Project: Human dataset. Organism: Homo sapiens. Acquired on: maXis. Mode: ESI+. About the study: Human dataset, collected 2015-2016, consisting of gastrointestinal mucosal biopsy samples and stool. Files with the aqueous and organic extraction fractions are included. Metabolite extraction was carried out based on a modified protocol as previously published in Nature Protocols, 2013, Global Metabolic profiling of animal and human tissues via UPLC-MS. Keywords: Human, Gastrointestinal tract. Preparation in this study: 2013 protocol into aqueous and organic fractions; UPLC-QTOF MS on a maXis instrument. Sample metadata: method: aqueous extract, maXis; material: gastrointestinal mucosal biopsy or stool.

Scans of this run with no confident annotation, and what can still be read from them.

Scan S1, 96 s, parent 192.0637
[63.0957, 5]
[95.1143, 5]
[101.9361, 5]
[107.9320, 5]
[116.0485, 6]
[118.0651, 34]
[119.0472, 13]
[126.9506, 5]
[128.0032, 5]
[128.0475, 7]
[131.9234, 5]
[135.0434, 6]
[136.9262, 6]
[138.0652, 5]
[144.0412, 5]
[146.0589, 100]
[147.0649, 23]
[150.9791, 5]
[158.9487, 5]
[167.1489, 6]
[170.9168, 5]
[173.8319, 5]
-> Likely formula C10H9NO3 ([M+H]+, ion C10H10NO3+). Class: Indoles and derivatives.
Assigned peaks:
116.0485 C8H6N+
118.0651 C8H8N+
135.0434 C8H7O2+
146.0589 C9H8NO+

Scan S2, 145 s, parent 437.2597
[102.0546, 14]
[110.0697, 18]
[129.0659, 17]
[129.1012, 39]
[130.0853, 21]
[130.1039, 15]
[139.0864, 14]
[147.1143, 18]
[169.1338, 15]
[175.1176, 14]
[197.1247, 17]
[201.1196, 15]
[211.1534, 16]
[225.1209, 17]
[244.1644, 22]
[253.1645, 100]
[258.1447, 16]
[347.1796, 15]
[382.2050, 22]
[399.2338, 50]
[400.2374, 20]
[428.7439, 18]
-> Small ions: 102.0546 C4H8NO2+. No confident formula. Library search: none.

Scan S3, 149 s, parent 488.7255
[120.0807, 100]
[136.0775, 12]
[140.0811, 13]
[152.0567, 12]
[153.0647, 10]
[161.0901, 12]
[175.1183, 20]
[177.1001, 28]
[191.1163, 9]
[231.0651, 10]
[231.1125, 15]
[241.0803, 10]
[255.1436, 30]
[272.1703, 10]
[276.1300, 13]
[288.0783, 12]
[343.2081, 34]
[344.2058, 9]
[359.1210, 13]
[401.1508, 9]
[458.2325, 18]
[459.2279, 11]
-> No confident formula. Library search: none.

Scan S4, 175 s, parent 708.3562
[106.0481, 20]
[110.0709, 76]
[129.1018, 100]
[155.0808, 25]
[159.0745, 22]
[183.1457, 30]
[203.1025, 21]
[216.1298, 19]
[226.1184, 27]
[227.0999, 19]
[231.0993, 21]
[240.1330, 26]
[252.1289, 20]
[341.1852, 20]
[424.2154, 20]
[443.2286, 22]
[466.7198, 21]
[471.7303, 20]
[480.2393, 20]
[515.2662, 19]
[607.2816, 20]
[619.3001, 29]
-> No confident formula. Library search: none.

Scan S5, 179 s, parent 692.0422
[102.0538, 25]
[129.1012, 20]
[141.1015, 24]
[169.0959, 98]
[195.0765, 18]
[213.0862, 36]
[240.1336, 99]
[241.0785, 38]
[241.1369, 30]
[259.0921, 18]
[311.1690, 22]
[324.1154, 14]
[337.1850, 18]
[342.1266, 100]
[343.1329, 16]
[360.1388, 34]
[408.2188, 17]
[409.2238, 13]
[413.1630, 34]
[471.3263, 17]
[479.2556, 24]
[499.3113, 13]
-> Small ions: 102.0538 C4H8NO2+. No confident formula. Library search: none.

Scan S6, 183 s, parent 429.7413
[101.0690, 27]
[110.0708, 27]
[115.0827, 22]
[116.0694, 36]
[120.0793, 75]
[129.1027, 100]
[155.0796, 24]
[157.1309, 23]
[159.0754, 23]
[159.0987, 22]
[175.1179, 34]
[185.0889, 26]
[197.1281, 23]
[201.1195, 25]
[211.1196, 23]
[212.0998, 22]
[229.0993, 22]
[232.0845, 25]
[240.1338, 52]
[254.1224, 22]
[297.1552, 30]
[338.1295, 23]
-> Small ions: 116.0694 C5H10NO2+. No confident formula. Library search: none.

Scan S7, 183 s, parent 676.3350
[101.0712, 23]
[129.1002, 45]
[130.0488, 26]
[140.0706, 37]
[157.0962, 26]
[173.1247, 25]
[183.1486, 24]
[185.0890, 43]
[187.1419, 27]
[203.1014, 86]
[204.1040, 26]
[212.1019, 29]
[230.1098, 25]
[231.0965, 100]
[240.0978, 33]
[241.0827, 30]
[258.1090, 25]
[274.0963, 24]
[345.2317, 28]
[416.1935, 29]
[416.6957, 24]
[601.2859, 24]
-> Small ions: 101.0712 C4H9N2O+. No confident formula. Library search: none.

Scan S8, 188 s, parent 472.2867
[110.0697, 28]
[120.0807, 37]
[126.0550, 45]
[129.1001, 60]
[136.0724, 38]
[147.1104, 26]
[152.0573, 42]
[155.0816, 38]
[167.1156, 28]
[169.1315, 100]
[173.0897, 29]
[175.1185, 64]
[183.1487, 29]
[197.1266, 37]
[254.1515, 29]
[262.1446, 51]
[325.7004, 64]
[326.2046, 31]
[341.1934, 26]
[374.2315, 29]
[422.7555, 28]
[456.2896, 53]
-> No confident formula. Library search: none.

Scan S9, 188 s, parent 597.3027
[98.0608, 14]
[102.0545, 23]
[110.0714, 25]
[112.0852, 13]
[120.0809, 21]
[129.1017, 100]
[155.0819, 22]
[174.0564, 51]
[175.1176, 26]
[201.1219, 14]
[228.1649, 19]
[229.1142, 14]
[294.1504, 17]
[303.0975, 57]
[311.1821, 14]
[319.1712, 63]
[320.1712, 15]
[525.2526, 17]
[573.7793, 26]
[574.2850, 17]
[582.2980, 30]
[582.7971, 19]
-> Small ions: 102.0545 C4H8NO2+, 98.0608 C5H8NO+. No confident formula. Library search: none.

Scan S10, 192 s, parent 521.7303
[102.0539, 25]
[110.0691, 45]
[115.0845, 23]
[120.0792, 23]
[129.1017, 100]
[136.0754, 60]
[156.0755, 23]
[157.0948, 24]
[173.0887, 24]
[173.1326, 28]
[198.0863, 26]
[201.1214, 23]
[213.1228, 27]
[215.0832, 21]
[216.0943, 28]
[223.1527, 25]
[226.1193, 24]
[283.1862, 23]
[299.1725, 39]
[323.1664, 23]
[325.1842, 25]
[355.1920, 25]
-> Small ions: 173.1326 C13H17+, 102.0539 C4H8NO2+. No confident formula. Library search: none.

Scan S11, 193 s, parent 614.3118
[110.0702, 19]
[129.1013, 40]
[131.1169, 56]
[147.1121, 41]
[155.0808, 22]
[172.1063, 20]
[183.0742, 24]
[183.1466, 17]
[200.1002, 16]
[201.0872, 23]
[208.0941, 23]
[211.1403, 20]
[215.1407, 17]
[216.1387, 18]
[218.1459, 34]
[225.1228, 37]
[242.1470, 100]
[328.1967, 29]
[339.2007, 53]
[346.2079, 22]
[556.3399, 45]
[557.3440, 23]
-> No confident formula. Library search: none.

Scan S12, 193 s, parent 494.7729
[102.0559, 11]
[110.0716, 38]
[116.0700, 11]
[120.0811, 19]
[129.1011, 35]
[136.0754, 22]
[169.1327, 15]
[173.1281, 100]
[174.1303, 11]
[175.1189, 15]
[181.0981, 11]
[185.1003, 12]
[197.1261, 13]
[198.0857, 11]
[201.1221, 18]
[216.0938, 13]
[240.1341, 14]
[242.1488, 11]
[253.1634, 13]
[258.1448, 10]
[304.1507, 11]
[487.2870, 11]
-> Small ions: 116.0700 C5H10NO2+, 102.0559 C4H8NO2+. No confident formula. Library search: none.

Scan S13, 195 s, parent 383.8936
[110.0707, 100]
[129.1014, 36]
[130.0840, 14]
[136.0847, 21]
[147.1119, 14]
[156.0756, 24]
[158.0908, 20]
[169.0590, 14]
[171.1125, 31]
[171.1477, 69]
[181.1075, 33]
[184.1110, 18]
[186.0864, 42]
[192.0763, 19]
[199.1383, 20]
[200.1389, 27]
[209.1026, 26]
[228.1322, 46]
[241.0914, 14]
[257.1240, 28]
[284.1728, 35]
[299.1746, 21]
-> Small ions: 147.1119 C6H15N2O2+. No confident formula. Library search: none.

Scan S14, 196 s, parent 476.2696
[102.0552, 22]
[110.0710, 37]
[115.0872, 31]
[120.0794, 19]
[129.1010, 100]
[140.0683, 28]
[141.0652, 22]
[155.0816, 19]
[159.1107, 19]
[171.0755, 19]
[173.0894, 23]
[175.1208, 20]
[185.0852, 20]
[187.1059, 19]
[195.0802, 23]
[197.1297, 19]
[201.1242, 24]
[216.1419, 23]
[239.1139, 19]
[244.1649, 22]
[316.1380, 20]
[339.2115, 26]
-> Small ions: 115.0872 C5H11N2O+, 102.0552 C4H8NO2+. No confident formula. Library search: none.

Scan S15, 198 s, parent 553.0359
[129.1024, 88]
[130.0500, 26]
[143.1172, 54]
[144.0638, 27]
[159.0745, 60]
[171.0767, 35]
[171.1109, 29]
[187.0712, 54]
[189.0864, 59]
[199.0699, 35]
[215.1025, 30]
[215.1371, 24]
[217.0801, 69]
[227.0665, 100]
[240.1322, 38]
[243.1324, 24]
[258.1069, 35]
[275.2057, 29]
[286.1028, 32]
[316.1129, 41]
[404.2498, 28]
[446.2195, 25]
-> Small ions: 130.0500 C5H8NO3+. No confident formula. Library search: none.
